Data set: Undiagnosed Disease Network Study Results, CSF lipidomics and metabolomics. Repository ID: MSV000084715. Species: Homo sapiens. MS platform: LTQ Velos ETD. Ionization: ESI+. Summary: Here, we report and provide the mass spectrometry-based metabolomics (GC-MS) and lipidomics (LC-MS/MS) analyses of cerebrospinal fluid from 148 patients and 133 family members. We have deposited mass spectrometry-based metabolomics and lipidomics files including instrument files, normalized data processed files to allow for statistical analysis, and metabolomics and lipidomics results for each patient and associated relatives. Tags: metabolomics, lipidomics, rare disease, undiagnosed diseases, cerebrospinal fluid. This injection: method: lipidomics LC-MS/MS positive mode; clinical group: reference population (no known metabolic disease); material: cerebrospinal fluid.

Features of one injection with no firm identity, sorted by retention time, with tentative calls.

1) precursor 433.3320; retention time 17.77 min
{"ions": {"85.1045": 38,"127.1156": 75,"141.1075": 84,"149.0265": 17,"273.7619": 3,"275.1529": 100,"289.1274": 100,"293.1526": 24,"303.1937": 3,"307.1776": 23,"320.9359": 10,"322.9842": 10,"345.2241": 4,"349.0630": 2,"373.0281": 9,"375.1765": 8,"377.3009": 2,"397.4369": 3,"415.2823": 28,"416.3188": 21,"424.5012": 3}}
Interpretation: Tentative composition C27H45O4+. This scan alone may not settle the call. Much of the strong signal is not assigned to this ion.

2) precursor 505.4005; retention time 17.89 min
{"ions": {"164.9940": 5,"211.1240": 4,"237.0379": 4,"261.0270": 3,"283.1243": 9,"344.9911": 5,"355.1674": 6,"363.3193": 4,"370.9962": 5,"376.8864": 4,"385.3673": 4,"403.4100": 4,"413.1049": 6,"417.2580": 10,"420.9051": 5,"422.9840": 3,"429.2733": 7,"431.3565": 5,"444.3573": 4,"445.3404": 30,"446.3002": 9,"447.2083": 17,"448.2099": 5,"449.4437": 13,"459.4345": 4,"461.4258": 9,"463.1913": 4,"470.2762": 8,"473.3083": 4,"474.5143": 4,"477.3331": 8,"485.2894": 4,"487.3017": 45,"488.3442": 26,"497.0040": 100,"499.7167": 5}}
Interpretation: Tentative composition C30H53N2O4+. This scan alone may not settle the call.

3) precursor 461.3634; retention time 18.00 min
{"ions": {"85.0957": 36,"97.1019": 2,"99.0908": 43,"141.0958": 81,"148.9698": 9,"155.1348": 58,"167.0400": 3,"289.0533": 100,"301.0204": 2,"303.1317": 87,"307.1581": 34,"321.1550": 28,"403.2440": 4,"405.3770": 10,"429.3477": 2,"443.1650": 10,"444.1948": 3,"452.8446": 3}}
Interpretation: Composition C29H49O4+; not identified further. This scan alone may not settle the call. Much of the strong signal is not assigned to this ion.

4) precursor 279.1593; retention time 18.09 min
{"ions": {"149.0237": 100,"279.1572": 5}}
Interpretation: Likely formula C16H22O4 ([M+H]+, ion C16H23O4+).
Chance of each structure for C16H22O4 [M+H]+: Dibutyl phthalate, CCCCOC(=O)c1ccccc1C(=O)OCCCC, p=34%; Octyl hydrogen phthalate, CCCCCCCCOC(=O)c1ccccc1C(=O)O, p=6%; Diisobutyl phthalate, CC(C)COC(=O)c1ccccc1C(=O)OCC(C)C, p=5%; other, p=55%
Assigned peaks: 149.0237: C8H5O3+; 279.1572: precursor

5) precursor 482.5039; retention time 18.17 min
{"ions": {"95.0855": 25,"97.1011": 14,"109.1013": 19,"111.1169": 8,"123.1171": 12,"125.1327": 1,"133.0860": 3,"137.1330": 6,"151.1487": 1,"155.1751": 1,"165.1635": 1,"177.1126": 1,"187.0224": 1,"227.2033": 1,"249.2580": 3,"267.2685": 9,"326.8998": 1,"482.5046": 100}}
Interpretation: By mass alone: 137.1330 C10H17+, 125.1327 C9H17+, 123.1171 C9H15+, 111.1169 C8H15+, 109.1013 C8H13+, 97.1011 C7H13+, 95.0855 C7H11+. Candidate ion formulas, none certain: C30H64N3O+, score 0.32. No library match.

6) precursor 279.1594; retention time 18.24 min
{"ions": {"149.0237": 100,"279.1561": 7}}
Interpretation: Likely formula C16H22O4 ([M+H]+, ion C16H23O4+). This scan alone may not settle the call.
Chance of each structure for C16H22O4 [M+H]+: Dibutyl phthalate, CCCCOC(=O)c1ccccc1C(=O)OCCCC, p=27%; Diisobutyl phthalate, CC(C)COC(=O)c1ccccc1C(=O)OCC(C)C, p=6%; Octyl hydrogen phthalate, CCCCCCCCOC(=O)c1ccccc1C(=O)O, p=6%; other, p=61%
Assigned peaks: 149.0237: C8H5O3+; 279.1561: precursor

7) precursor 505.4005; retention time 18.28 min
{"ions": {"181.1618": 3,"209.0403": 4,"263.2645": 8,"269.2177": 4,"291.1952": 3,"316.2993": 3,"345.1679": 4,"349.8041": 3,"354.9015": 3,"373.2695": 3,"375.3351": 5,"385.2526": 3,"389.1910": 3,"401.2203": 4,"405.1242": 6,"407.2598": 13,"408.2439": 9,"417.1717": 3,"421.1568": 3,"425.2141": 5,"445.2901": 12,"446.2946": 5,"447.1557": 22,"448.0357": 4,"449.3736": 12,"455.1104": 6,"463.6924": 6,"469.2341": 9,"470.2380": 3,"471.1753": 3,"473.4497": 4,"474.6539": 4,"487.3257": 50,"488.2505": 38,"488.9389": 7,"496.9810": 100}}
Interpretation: Tentative composition C30H53N2O4+. This scan alone may not settle the call. Much of the strong signal is not assigned to this ion.

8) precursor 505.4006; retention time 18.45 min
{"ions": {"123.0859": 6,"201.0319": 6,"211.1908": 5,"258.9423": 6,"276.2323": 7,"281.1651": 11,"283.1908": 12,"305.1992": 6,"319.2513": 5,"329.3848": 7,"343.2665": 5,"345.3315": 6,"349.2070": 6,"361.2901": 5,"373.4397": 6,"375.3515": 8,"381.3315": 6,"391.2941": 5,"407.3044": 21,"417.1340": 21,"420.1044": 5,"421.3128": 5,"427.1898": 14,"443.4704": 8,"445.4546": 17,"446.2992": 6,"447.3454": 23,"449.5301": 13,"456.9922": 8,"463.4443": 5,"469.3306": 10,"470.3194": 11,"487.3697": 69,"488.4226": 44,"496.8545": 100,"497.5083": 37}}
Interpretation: Tentative composition C30H53N2O4+. This scan alone may not settle the call.

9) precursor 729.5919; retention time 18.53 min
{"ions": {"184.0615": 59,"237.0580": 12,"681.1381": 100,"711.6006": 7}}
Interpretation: Tentative composition C41H82N2O6P+. This scan alone may not settle the call. Much of the strong signal is not assigned to this ion.

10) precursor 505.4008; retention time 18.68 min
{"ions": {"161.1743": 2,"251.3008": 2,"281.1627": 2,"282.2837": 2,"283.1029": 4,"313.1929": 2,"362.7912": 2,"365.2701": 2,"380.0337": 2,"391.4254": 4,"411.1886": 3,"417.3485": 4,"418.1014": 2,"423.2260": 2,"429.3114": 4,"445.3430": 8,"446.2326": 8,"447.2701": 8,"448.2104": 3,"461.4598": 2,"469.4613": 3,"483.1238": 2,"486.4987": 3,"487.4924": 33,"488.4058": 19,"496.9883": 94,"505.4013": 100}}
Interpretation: Tentative composition C30H53N2O4+. This scan alone may not settle the call.

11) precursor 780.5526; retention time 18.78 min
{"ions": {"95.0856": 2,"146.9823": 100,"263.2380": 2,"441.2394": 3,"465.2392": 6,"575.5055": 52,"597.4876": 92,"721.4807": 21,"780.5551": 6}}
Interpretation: Likely formula C42H80NO8P ([M+Na]+, ion C42H80NNaO8P+).
Assigned peaks: 146.9823: C2H5NaO4P+; 465.2392: C23H39NaO6P+; 575.5055: C37H67O4+; 721.4807: C39H71NaO8P+ loss of C3H9N; 780.5551: precursor

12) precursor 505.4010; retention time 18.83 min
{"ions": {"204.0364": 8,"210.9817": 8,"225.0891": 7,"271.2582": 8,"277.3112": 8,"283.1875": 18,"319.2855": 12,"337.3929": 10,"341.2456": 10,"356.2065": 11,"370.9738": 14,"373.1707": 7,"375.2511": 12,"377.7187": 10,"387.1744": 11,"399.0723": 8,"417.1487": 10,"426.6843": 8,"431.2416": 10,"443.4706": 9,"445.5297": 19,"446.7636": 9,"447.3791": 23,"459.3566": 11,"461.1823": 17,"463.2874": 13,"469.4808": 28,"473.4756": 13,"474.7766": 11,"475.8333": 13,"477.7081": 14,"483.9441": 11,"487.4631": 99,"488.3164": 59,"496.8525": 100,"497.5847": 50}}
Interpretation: Tentative composition C30H53N2O4+. This scan alone may not settle the call.

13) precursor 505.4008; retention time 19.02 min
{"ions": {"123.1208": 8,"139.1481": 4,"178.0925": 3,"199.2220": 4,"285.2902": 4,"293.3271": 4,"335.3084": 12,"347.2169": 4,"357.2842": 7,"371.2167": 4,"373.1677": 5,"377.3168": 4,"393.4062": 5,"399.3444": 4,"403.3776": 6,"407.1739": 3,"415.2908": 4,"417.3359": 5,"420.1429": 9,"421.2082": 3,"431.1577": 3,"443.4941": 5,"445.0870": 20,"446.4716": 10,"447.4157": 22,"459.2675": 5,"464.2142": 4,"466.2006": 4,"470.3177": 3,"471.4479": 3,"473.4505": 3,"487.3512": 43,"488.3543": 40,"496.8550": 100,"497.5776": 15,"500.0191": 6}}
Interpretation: Tentative composition C30H53N2O4+. This scan alone may not settle the call.

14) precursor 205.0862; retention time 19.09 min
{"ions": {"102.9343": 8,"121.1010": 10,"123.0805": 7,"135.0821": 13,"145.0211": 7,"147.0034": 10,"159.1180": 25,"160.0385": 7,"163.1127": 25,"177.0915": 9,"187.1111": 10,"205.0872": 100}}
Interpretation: Tentative composition C12H13O3+. This scan alone may not settle the call.

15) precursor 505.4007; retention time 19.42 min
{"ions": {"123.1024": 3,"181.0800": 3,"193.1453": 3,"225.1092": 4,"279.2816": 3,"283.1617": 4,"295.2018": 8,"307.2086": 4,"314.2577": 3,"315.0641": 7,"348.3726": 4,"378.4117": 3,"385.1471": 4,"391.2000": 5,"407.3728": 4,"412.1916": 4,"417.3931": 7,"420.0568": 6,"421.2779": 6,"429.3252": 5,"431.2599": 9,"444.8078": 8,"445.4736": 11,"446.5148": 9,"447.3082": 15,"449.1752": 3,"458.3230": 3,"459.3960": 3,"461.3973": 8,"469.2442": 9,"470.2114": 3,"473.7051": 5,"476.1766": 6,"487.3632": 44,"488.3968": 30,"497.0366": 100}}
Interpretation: Tentative composition C30H53N2O4+. This scan alone may not settle the call.
